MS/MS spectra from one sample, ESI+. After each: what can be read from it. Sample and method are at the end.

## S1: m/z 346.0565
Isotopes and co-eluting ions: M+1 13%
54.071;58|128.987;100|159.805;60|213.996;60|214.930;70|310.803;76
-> Reads as inorganic or metal-containing ion. Eluted at 10.1 min. Energy setting: 50.

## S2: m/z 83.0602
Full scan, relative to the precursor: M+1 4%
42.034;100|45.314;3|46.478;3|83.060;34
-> Ion formula C4H7N2+; adduct and structure open. A better scan would help confirm this. Eluted at 10.1 min. Energy setting: 50.
Annotated peaks: 83.060 precursor | 42.034 C2H4N+ (loss of C2H3N)

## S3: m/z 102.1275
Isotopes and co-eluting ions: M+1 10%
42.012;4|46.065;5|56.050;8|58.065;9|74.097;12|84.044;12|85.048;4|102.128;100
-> Ion formula C6H16N+; adduct and structure open. Eluted at 10.0 min. Energy setting: 50.

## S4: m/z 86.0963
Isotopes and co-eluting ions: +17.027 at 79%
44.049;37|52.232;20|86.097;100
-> C5H12N+; most likely C5H11N as [M+H]+. No structure assigned. A better scan would help confirm this. Eluted at 10.1 min. Energy setting: 50.
Possible structures (probability): 28% Piperidine, C1CCNCC1 as [M+H]+ | 5% 4-aminopentan-2-ol, CC(N)CC(C)O as [M+H-H2O]+ | 3% 3-methylbutan-1-imine, CC(C)CC=N as [M+H]+ | 64% not listed
Annotated peaks: 86.097 precursor | 44.049 C2H6N+ (loss of C3H6)

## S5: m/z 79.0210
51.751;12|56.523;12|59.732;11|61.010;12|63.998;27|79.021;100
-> Dimethyl sulfoxide, C[S+](C)[O-]; C2H6OS, [M+H]+. No standard was run. Eluted at 10.0 min. Energy setting: 50.
Possible structures for C2H6OS [M+H]+ (probability): 90% Dimethyl sulfoxide, C[S+](C)[O-] | 10% not listed
Annotated peaks: 79.021 precursor | 61.010 C2H5S+ (loss of H2O)

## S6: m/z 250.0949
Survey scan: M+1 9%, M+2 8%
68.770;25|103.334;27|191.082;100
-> Ion formula C10H17KN3O2+; adduct and structure open. Another ion of the same compound would help confirm this. Eluted at 10.0 min. Energy setting: 50.

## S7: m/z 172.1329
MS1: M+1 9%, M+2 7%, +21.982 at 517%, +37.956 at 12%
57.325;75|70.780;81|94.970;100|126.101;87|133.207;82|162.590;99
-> Ion formula C9H18NO2+; adduct and structure open. A better scan would help confirm this. Some main peaks are unassigned, so the spectrum may be mixed. Eluted at 10.1 min. Energy setting: 50.

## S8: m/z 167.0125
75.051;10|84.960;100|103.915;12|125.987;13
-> Reads as inorganic or metal-containing ion. The spectrum may be mixed. Eluted at 10.0 min. Energy setting: 50.

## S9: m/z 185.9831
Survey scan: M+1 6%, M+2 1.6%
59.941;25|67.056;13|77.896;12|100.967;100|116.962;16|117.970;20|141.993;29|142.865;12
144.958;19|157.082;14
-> Reads as inorganic or metal-containing ion. Eluted at 10.1 min. Energy setting: 50.

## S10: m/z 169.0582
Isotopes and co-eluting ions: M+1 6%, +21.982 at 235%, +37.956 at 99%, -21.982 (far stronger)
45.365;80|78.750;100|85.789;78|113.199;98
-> Ion formula C5H10N2NaO3+; adduct and structure open. Another ion of the same compound would help confirm this. Some main peaks are unassigned, so the spectrum may be mixed. Eluted at 10.1 min. Energy setting: 50.

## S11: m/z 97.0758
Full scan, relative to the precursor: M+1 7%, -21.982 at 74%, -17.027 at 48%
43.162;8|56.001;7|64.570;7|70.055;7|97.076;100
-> Ion formula C5H9N2+; adduct and structure open. A better scan would help confirm this. Eluted at 10.1 min. Energy setting: 50.

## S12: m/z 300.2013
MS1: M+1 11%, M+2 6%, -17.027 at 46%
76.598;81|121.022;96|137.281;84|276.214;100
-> Best ion formula, uncertain: C12H30NO7+. Another ion of the same compound would help confirm this. Some main peaks are unassigned, so the spectrum may be mixed. Eluted at 10.1 min. Energy setting: 50.

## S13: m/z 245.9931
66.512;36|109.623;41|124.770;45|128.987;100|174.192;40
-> Reads as inorganic or metal-containing ion. A better scan would help confirm this. Eluted at 10.1 min. Energy setting: 50.

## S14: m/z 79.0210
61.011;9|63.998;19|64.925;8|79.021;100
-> [M+H]+ of C2H6OS; a weak lead is Dimethyl sulfoxide, C[S+](C)[O-] or something close to it. Eluted at 10.1 min. Energy setting: 50.
Possible structures for C2H6OS [M+H]+ (probability): 42% Dimethyl sulfoxide, C[S+](C)[O-] | 11% 2-Mercaptoethanol, OCCS | 5% 1-sulfanylethanol, CC(O)S | 42% not listed
Annotated peaks: 79.021 precursor | 61.011 C2H5S+ (loss of H2O)

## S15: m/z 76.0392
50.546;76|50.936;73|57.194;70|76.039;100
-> Best ion formula, uncertain: C2H6NO2+. A better scan would help confirm this. Some main peaks are unassigned, so the spectrum may be mixed. Eluted at 10.1 min. Energy setting: 50.

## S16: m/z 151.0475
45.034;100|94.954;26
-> Ion formula C5H8N2NaO2+; adduct and structure open. Another ion of the same compound would help confirm this. The spectrum may be mixed. Eluted at 10.1 min. Energy setting: 50.
Annotated peaks: 45.034 C2H5O+ (loss of C3H3N2NaO)

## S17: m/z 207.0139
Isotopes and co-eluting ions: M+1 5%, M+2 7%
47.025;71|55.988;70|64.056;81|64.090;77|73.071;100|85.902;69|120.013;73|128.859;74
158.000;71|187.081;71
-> Best ion formula, uncertain: C5H9KN2NaO3+. Another ion of the same compound would help confirm this. Some main peaks are unassigned, so the spectrum may be mixed. Eluted at 10.1 min. Energy setting: 50.

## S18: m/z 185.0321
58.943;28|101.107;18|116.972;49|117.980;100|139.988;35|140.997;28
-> Ion formula C5H10KN2O3+; adduct and structure open. Another ion of the same compound would help confirm this. Some main peaks are unassigned, so the spectrum may be mixed. The spectrum may be mixed. Eluted at 10.1 min. Energy setting: 50.

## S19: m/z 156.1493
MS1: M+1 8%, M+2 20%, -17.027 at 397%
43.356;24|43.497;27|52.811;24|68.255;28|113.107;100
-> Ion formula C8H18N3+; adduct and structure open. A better scan would help confirm this. Some main peaks are unassigned, so the spectrum may be mixed. Eluted at 10.1 min. Energy setting: 50.

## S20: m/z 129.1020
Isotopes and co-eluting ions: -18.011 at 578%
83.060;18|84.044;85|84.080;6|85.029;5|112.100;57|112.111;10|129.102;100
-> C6H13N2O+; most likely C6H12N2O as [M+H]+. No structure assigned. Eluted at 10.0 min. Energy setting: 50.
Annotated peaks: 129.102 precursor | 84.080 C5H10N+ (loss of CH3NO) | 84.044 C4H6NO+ (loss of C2H7N) | 83.060 C4H7N2+ (loss of C2H6O)

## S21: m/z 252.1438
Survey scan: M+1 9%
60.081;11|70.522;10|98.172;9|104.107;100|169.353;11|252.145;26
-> Best ion formula, uncertain: C10H22NO6+. Eluted at 10.0 min. Energy setting: 50.
Annotated peaks: 252.145 precursor | 104.107 C5H14NO+ (loss of C5H8O5) | 60.081 C3H10N+ (loss of C7H12O6)

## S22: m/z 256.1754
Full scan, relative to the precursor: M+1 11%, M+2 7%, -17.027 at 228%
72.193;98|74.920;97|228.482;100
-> Best ion formula, uncertain: C10H26NO6+. Another ion of the same compound would help confirm this. Some main peaks are unassigned, so the spectrum may be mixed. Eluted at 10.0 min. Energy setting: 50.

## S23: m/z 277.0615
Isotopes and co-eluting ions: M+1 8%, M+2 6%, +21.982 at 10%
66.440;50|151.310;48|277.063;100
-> Ion formula C8H18KN2O4S+; adduct and structure open. Another ion of the same compound would help confirm this. Eluted at 10.0 min. Energy setting: 50.

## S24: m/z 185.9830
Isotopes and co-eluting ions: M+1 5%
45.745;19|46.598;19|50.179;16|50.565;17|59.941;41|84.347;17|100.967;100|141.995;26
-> Reads as inorganic or metal-containing ion. A better scan would help confirm this. Eluted at 10.0 min. Energy setting: 50.

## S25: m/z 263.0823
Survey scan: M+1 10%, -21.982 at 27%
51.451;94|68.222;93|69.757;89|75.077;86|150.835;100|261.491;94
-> Best ion formula, uncertain: C8H20KN2O3S+. Another ion of the same compound would help confirm this. Some main peaks are unassigned, so the spectrum may be mixed. Eluted at 10.1 min. Energy setting: 50.

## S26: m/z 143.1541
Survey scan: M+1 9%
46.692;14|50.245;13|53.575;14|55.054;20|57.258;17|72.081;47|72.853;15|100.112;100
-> Ion formula C8H19N2+; adduct and structure open. Eluted at 10.1 min. Energy setting: 50.
Annotated peaks: 100.112 C6H14N+ (loss of C2H5N) | 72.081 C4H10N+ (loss of C4H9N) | 55.054 C4H7+ (loss of C4H12N2)

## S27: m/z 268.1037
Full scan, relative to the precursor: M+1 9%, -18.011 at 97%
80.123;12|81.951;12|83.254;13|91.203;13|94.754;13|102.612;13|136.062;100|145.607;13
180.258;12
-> Ion formula C10H14N5O4+; adduct and structure open. A better scan would help confirm this. Some main peaks are unassigned, so the spectrum may be mixed. Eluted at 10.1 min. Energy setting: 50.

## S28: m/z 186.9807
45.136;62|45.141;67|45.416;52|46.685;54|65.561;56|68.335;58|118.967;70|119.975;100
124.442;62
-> Reads as inorganic or metal-containing ion. A better scan would help confirm this. The spectrum may be mixed. Eluted at 10.0 min. Energy setting: 50.

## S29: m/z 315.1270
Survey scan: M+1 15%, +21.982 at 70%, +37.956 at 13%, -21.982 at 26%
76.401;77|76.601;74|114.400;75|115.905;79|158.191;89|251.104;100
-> Ion formula C10H20N4NaO6+; adduct and structure open. Another ion of the same compound would help confirm this. Some main peaks are unassigned, so the spectrum may be mixed. Eluted at 10.0 min. Energy setting: 50.

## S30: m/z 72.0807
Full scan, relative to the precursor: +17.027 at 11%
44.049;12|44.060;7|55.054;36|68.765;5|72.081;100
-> C4H10N+; most likely C4H9N as [M+H]+. No structure assigned. Eluted at 10.1 min. Energy setting: 50.
Possible structures for C4H9N [M+H]+ (probability): 18% Pyrrolidine, C1CCNC1 | 82% not listed
Annotated peaks: 72.081 precursor | 55.054 C4H7+ (loss of NH3) | 44.049 C2H6N+ (loss of C2H4)

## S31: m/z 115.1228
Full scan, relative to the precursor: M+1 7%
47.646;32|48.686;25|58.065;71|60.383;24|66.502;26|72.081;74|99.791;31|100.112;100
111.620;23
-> Ion formula C6H15N2+; adduct and structure open. Eluted at 10.1 min. Energy setting: 50.

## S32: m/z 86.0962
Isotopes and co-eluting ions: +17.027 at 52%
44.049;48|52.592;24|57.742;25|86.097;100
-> Ion formula C5H12N+; adduct and structure open. A better scan would help confirm this. Eluted at 10.0 min. Energy setting: 50.

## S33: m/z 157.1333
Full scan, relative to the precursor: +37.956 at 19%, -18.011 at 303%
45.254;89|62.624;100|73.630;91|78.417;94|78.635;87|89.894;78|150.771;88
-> Ion formula C8H17N2O+; adduct and structure open. A better scan would help confirm this. Some main peaks are unassigned, so the spectrum may be mixed. Eluted at 10.1 min. Energy setting: 50.

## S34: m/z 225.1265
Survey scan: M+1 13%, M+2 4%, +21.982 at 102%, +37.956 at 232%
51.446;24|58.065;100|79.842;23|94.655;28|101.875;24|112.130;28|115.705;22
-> Best ion formula, uncertain: C8H21N2O3S+. Some main peaks are unassigned, so the spectrum may be mixed. Eluted at 10.1 min. Energy setting: 50.

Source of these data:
Instrument: Thermo Orbitrap Exploris 240
Run type: pooled QC
Sample: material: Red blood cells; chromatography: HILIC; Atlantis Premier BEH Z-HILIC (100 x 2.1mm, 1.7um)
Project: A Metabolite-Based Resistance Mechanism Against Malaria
